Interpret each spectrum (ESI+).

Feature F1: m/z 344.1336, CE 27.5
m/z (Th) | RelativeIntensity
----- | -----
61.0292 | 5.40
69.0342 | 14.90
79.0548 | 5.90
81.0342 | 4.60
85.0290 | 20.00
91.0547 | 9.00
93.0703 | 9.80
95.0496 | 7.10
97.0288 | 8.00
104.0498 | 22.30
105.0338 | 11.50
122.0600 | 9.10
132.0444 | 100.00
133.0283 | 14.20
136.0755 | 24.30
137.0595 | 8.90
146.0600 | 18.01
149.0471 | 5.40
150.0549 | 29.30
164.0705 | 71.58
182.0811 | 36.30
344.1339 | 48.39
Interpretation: Tentatively COC1C=CC(=CC#N)C(OC2OC(CO)C(O)C(O)C2O)C1O or a related isomer (C15H21NO8, [M+H]+). Estimated probability 0.65.
Candidates, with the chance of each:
- COC1C=CC(=CC#N)C(OC2OC(CO)C(O)C(O)C2O)C1O as [M+H]+ 65%
- 5-Demethylsimmondsin, COC1C(O)CC(OC2OC(CO)C(O)C(O)C2O)C(=CC#N)C1O as [M+H-H2O]+ 5%
- something else 30%

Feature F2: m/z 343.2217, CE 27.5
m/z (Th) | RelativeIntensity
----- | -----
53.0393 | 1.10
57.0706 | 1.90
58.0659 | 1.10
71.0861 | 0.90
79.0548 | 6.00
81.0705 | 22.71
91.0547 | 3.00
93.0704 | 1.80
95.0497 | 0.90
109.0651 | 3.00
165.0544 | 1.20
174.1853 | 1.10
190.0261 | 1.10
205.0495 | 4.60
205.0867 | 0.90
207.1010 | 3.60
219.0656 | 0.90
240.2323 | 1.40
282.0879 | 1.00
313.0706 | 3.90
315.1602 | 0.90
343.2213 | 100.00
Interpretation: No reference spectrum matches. Tentative formulas, best first: C17H31N2O5+, score 0.19. Small ions: 91.0547 C7H7+, 81.0705 C6H9+, 79.0548 C6H7+.

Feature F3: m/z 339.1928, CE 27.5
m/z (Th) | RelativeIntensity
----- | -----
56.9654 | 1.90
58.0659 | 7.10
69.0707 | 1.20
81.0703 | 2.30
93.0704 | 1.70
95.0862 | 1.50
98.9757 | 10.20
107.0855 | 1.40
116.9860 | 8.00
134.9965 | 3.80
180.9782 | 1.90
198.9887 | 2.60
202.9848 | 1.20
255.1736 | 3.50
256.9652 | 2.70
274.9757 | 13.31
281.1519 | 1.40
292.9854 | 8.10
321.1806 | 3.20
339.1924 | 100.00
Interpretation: Tentative composition C20H28NaO3+. The call may need more than this one scan.

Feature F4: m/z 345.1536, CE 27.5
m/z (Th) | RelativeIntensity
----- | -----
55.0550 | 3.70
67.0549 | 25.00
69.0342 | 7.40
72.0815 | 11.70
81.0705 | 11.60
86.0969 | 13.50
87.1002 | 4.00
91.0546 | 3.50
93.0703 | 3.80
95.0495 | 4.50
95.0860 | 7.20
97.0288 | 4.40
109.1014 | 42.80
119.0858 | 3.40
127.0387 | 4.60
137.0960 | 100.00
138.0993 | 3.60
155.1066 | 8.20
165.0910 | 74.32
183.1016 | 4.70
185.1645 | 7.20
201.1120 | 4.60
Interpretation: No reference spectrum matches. No confident formula. Neutral losses: C6H12O6 to 165.0910. Small ions: 109.1014 C8H13+, 86.0969 C5H12N+, 67.0549 C5H7+.

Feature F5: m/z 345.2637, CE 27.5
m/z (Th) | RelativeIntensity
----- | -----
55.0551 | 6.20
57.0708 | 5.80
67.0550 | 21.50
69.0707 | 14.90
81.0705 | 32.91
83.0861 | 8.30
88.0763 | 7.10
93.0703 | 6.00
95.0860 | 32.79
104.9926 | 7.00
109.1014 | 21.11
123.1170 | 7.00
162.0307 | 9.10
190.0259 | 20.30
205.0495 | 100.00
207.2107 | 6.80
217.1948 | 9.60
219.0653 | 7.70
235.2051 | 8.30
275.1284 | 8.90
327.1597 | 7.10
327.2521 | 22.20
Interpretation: Ion formula C19H37O5+; adduct and structure open. Estimated probability 0.99.

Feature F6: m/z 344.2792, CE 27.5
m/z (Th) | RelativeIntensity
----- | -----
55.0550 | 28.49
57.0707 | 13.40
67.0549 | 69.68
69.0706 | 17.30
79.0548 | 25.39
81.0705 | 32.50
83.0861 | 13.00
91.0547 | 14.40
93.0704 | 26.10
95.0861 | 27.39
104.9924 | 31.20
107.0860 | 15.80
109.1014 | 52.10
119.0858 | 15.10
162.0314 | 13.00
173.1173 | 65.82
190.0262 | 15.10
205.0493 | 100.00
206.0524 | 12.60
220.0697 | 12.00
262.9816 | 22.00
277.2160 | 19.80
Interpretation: Ion C19H38NO4+, likely [M+NH4]+ of C19H34O4; structure open. Estimated probability 0.84.

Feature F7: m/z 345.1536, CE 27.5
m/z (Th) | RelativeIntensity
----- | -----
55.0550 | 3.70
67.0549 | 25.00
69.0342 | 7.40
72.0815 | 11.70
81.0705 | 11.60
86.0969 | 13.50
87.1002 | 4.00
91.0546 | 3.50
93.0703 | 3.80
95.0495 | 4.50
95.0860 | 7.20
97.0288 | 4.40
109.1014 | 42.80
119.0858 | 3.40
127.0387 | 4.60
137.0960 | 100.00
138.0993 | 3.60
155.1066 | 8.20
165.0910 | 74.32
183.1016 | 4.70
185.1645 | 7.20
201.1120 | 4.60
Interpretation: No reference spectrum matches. No confident formula. Neutral losses: C6H12O6 to 165.0910. Small ions: 109.1014 C8H13+, 86.0969 C5H12N+, 67.0549 C5H7+.

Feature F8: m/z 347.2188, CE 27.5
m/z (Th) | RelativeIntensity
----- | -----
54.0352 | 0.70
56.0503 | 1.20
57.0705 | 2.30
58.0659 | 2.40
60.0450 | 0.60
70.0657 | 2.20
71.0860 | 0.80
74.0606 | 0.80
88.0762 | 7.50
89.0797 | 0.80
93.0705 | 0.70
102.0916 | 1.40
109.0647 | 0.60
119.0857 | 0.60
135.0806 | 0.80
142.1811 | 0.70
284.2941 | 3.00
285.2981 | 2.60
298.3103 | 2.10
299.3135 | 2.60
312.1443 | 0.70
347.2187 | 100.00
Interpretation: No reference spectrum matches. No confident formula. Small ions: 88.0762 C4H10NO+, 58.0659 C3H8N+, 57.0705 C4H9+.

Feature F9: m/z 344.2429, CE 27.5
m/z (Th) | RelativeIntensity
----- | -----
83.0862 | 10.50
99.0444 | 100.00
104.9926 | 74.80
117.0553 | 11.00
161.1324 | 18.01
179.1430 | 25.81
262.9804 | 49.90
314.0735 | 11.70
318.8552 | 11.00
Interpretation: Tentative composition C18H34NO5+. Estimated probability 0.74.

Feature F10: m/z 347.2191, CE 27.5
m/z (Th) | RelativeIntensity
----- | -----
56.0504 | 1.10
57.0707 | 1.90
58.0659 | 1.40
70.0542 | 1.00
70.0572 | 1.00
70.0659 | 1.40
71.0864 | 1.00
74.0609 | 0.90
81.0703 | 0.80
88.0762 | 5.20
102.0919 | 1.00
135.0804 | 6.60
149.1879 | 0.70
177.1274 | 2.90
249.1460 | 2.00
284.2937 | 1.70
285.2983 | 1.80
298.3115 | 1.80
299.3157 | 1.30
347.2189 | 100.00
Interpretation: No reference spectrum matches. No confident formula. Small ions: 88.0762 C4H10NO+, 58.0659 C3H8N+, 57.0707 C4H9+.

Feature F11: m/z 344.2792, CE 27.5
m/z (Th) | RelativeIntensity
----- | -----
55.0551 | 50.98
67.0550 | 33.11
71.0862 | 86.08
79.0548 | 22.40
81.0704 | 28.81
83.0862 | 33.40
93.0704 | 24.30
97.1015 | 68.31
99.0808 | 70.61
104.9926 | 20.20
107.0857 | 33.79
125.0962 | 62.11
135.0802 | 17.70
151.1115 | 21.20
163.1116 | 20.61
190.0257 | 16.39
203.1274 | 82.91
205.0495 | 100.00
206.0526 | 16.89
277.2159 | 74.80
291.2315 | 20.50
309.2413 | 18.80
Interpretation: Ion C19H38NO4+, likely [M+NH4]+ of C19H34O4; structure open. Class: Fatty Acyls. Estimated probability 0.88.

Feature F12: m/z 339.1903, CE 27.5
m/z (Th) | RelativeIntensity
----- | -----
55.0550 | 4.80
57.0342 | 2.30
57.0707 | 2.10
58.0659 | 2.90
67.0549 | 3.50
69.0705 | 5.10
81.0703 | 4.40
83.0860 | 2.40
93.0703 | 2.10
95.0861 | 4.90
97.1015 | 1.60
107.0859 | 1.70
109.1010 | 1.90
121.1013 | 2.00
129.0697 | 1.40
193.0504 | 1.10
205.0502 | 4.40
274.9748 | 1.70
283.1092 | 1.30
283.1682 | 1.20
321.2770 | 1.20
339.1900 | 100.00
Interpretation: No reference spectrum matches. Tentative formulas, best first: C17H27N2O5+, score 0.10. Small ions: 95.0861 C7H11+, 69.0705 C5H9+, 55.0550 C4H7+.

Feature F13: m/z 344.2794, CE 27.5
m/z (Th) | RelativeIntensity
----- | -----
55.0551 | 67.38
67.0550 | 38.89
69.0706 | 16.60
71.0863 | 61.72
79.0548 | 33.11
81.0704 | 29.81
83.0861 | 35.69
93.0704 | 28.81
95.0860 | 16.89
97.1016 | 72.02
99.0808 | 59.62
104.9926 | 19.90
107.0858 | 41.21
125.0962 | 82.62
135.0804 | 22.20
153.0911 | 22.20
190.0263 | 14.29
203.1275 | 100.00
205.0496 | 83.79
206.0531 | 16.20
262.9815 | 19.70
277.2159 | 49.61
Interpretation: Ion C19H38NO4+, likely [M+NH4]+ of C19H34O4; structure open. Class: Fatty Acyls. Estimated probability 0.87.

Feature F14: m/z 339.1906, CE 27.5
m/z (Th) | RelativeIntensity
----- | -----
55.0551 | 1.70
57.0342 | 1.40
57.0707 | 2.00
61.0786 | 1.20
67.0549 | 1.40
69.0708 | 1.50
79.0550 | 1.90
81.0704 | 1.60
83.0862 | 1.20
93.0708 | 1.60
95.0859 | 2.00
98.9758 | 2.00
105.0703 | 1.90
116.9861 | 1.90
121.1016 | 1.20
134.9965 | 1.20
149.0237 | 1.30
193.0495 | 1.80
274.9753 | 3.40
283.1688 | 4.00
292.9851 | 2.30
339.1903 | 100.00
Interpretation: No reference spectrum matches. No confident formula. Small ions: 95.0859 C7H11+, 79.0550 C6H7+, 57.0707 C4H9+.

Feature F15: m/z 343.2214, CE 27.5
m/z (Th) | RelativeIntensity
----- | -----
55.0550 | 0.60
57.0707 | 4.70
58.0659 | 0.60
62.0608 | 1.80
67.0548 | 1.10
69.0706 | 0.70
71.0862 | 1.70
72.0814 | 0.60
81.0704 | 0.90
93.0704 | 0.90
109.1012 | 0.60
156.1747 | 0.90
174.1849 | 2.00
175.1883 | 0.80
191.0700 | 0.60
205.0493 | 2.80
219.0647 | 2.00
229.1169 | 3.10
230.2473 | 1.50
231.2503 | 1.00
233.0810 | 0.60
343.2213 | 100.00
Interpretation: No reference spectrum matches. No confident formula. Small ions: 174.1849 C10H24NO+, 62.0608 C2H8NO+, 57.0707 C4H9+.

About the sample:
Study organism: Clematis chinensis
Instrument: Q Exactive
Data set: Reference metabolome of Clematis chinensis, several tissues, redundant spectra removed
